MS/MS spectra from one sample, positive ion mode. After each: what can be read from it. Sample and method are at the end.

{"spectrum_id": 1, "prec_mz": 282.1811, "precursor_charge": "1+", "mz": [55.0547,84.0807,101.0596,110.0713,130.0857,156.0770,169.0579,236.1756,243.7653,282.1799], "i": [0.06,0.13,0.09,0.60,0.08,0.10,0.09,0.46,0.06,1.00], "ion": ["C4H7+","C5H10N+ loss of C9H14N2O3","C5H9O2+ loss of C9H15N3O","C5H8N3+ loss of C9H16O3","C6H12NO2+ loss of C8H12N2O","C6H10N3O2+ loss of C8H14O","","C13H22N3O+ loss of CH2O2","","C14H24N3O3+ (precursor)"]}
Result: Likely 3-(1H-imidazol-5-yl)-2-(octanoylamino)propanoic acid, CCCCCCCC(=O)NC(Cc1cnc[nH]1)C(=O)O or a close isomer (C14H23N3O3, [M+H]+). Class: Carboxylic acids and derivatives. (p = 0.78). It comes off at 0.7 min.
Ranked candidates for C14H23N3O3 [M+H]+: 3-(1H-imidazol-5-yl)-2-(octanoylamino)propanoic acid, CCCCCCCC(=O)NC(Cc1cnc[nH]1)C(=O)O 0.21 | none of these 0.79

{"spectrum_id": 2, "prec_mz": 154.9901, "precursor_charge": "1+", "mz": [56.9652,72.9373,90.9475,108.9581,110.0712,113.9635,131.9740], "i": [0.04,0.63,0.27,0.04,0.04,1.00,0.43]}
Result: Reads as inorganic or metal-containing ion. (p = 0.80). It comes off at 0.7 min.

{"spectrum_id": 3, "prec_mz": 183.1491, "precursor_charge": "1+", "mz": [110.0601,123.0803,137.0699,137.0957,138.0551,138.0909,165.1018,165.1386,166.0488,183.1491], "i": [0.08,0.08,0.07,0.07,0.21,0.21,0.10,0.28,0.07,1.00], "ion": ["C6H8NO+ loss of C4H11N","C8H11O+ loss of C2H8N2","","C9H13O+ loss of CH6N2","","C8H12NO+ loss of C2H7N","","C10H17N2+ loss of H2O","","C10H19N2O+ (precursor)"]}
Result: Ion formula probably C10H19N2O+. (p = 0.76). It comes off at 0.7 min.

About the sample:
Source: Mus musculus
MS platform: Q Exactive
Preparation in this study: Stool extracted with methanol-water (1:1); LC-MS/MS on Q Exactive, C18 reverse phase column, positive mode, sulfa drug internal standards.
Sample metadata: sleep: ad libitum; treatment: MV; material: stool; time: necropsy; extract: methanol-water (1:1); strain: C57BL/6N; method: C18 reverse phase, positive mode, Q Exactive; latitude and longitude as deposited: 42.06 N, 87.67 W
Data set: ONR Primary - Stool
Repository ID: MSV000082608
